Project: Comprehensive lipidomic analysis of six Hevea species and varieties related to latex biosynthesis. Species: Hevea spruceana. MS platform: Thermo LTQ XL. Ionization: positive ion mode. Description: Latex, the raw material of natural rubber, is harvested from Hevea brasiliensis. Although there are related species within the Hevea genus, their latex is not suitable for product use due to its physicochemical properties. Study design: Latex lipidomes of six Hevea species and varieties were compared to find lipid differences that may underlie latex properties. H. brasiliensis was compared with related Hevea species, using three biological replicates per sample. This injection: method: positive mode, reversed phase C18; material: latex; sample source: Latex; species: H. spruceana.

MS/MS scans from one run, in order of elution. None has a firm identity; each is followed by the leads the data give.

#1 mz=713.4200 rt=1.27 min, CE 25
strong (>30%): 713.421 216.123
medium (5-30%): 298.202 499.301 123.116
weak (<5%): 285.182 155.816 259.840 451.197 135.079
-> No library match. Formula: undetermined.

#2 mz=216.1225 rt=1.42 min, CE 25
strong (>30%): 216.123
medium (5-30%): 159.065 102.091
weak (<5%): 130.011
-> Fragments: 159.065 C7H11O4+, 102.091 C5H12NO+. Best ion formula, uncertain: C10H18NO4+.

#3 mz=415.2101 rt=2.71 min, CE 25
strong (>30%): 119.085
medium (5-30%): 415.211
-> Best ion formula, uncertain: C24H31O6+.
Structure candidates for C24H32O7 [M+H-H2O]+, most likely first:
0.30 Schizandrin, COc1cc2c(c(OC)c1OC)-c1c(cc(OC)c(OC)c1OC)CC(C)(O)C(C)C2
0.70 something else
